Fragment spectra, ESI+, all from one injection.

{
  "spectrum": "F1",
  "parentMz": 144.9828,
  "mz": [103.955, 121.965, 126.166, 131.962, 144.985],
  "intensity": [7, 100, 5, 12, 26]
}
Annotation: Likely chromium adduct ion: CrC2H7NO3+. Retention 9.8 min.

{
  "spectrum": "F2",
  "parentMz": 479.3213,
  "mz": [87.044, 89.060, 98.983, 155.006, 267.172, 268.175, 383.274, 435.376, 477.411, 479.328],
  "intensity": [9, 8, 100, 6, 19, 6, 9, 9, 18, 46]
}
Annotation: Best ion formula, uncertain: C28H47O4S+. This scan alone may not settle the call. Much of the strong signal is not assigned to this ion. Retention 9.7 min.

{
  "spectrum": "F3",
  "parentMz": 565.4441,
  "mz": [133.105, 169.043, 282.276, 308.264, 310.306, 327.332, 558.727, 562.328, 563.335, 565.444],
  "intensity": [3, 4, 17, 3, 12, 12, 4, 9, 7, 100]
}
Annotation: Best ion formula, uncertain: C32H62NaO6+. This ion alone may not settle the call. Retention 9.7 min.

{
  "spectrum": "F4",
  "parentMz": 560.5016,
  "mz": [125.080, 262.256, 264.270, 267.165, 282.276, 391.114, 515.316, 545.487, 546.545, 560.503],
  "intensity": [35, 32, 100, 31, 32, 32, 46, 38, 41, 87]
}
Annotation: Best ion formula, uncertain: C36H66NO3+. This scan alone may not settle the call. Retention 9.9 min.

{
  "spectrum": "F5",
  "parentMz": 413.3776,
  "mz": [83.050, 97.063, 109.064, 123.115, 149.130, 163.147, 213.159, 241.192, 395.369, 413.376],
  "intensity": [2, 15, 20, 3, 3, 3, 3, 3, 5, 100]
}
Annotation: Best ion formula, uncertain: C29H49O+. Retention 9.8 min.
Peak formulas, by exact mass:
  m/z 413.376 C29H49O+ precursor
  m/z 241.192 C18H25+ loss of C11H24O
  m/z 163.147 C12H19+
  m/z 149.130 C11H17+
  m/z 123.115 C9H15+
  m/z 109.064 C7H9O+
  m/z 97.063 C6H9O+
  m/z 83.050 C5H7O+
Candidates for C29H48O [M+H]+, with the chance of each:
  CC(C)CCCC(C)C1CCC2C3C(CCC12C)C1(C)CCC(=O)C=C1CC3(C)C (7%)
  CCC1CC2=CC(=O)CCC2(C)C2CCC3(C)C(C(C)CCCC(C)C)CCC3C12 (6%)
  not listed (87%)

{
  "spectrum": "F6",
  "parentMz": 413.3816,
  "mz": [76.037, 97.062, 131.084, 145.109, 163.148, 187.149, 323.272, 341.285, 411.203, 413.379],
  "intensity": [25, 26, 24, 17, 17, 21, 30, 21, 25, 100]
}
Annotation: By mass alone: 163.148 C12H19+. Retention 9.8 min.

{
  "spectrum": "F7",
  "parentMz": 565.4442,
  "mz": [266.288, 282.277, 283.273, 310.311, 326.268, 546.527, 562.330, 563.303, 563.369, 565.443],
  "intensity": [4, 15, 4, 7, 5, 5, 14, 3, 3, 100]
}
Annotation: Best ion formula, uncertain: C32H62NaO6+. This ion alone may not settle the call. Retention 9.7 min.

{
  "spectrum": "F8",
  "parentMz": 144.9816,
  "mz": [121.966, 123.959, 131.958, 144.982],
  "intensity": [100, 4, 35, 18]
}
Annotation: Reads as inorganic or metal-containing ion. Retention 9.8 min.

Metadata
Sample origin: Homo sapiens
Acquired on: maXis
Study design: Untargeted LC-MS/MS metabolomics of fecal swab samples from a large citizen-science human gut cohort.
Material: feces
Clinical group: unhealthy (not otherwise specified)
Extract: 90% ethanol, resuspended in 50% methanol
Project: AmericanGut3K dataset
